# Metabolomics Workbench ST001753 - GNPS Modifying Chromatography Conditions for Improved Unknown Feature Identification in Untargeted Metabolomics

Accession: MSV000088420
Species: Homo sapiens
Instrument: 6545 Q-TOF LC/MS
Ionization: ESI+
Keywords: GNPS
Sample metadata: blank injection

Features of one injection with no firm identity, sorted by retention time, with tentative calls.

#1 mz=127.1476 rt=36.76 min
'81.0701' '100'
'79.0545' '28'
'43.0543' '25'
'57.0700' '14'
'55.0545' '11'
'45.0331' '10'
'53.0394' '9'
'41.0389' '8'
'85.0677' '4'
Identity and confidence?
The ion is C9H19+. Much of the strong signal is not assigned to this ion.

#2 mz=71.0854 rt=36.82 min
'43.0554' '100' [C3H7+ (C2H4 lost)]
'44.0484' '67'
'41.0393' '47' [C3H5+ (C2H6 lost)]
'54.0332' '37'
'43.0763' '9'
'41.2611' '5'
'44.0803' '5'
'43.0952' '4'
Identity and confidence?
The ion is C5H11+. Estimated probability 0.99.

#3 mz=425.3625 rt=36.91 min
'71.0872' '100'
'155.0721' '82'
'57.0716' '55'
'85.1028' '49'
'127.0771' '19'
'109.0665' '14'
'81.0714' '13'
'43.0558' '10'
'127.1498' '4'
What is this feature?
Tentative composition C26H49O4+. The call may need more than this one scan. Much of the strong signal is not assigned to this ion.

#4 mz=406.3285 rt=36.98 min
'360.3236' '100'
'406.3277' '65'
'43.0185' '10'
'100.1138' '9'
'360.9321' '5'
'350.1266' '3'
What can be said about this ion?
Candidate ion formulas, none certain: C20H44N3O5+ 0.19. Precursor loses CH2O2 to 360.3236. By mass alone: 43.0185 C2H3O+.

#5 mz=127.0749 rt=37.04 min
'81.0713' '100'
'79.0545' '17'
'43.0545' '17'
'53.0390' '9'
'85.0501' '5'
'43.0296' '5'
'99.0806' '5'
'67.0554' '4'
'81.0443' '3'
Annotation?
Tentative composition C7H11O2+. The call may need more than this one scan.

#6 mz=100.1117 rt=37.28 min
'44.0502' '100' [C2H6N+ (C4H8 lost)]
'55.0541' '24' [C4H7+ (C2H7N lost)]
'55.0180' '19'
'72.0806' '18' [C4H10N+ (C2H4 lost)]
'44.0137' '17'
'83.0852' '15' [C6H11+ (NH3 lost)]
'56.0452' '14'
'72.0452' '8'
What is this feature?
Likely formula C6H13N ([M+H]+, ion C6H14N+). Estimated probability 0.85.

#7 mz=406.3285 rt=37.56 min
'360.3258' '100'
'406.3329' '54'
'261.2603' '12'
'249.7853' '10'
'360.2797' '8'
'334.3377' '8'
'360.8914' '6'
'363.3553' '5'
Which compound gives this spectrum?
Candidate ion formulas, none certain: C25H44NO3+ 0.26.

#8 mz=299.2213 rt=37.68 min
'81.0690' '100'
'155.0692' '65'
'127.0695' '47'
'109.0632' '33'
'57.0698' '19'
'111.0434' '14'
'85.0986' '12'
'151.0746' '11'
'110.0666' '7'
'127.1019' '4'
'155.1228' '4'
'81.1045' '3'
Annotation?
Tentative composition C17H31O4+. The call may need more than this one scan.

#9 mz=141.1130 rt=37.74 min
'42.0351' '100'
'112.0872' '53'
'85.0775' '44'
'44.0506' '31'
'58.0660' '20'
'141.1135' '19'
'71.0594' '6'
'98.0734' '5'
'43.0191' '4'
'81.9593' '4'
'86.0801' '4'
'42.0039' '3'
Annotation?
Tentative composition C6H13N4+. This ion alone may not settle the call.

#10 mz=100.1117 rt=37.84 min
'55.0543' '100' [C4H7+ (C2H7N lost)]
'41.0403' '53'
'43.0182' '39'
'72.0811' '30' [C4H10N+ (C2H4 lost)]
'44.0138' '14'
'42.0348' '13' [C2H4N+ (C4H10 lost)]
'44.0475' '12'
'100.1105' '11'
Identity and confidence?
Likely formula C6H13N ([M+H]+, ion C6H14N+). This scan alone may not settle the call. Estimated probability 0.89.
Candidates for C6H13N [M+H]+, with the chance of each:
  CC1CCCCN1 0.21
  4-Methylpiperidine, CC1CCNCC1 0.06
  Hexamethyleneimine, C1CCCNCC1 0.04
  Cyclohexylamine, NC1CCCCC1 0.04
  something else 0.65

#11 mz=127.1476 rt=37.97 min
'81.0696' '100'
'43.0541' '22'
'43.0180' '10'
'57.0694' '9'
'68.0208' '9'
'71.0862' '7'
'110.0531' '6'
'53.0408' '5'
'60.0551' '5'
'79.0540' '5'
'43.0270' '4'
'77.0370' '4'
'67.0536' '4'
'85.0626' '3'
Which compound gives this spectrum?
The ion is C9H19+. Much of the strong signal is not assigned to this ion.

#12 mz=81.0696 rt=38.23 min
'53.0395' '100' [C4H5+ (C2H4 lost)]
'41.0390' '75' [C3H5+ (C3H4 lost)]
'81.0695' '54' [precursor]
'79.0550' '41'
'77.0397' '34'
'65.0378' '12' [C5H5+ (CH4 lost)]
'66.0489' '10'
What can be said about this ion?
Tentative composition C6H9+. Estimated probability 0.73.

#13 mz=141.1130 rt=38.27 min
'42.0351' '100'
'85.0773' '88'
'112.0877' '75' [C5H10N3+ (CH3N lost)]
'58.0659' '68' [C3H8N+ (C3H5N3 lost)]
'44.0506' '41' [C2H6N+ (C4H7N3 lost)]
'71.0608' '32' [C3H7N2+ (C3H6N2 lost)]
'141.1147' '22' [precursor]
'98.0724' '17' [C4H8N3+ (C2H5N lost)]
'55.9450' '8'
'43.0185' '8'
'55.0558' '8'
'87.1086' '8'
'42.0561' '4'
'82.0635' '4'
Identity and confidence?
Tentative composition C6H13N4+. This ion alone may not settle the call. Estimated probability 0.71.

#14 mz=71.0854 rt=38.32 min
'41.0390' '100' [C3H5+ (C2H6 lost)]
'54.0323' '18'
'43.0549' '18' [C3H7+ (C2H4 lost)]
'54.0498' '4'
'41.0684' '3'
What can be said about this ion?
The ion is C5H11+. Estimated probability 1.00.

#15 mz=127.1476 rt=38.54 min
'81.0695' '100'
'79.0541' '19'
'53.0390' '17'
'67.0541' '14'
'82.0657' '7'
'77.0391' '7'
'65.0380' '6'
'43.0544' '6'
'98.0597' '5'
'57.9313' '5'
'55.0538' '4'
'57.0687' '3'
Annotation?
The ion is C9H19+. Much of the strong signal is not assigned to this ion.
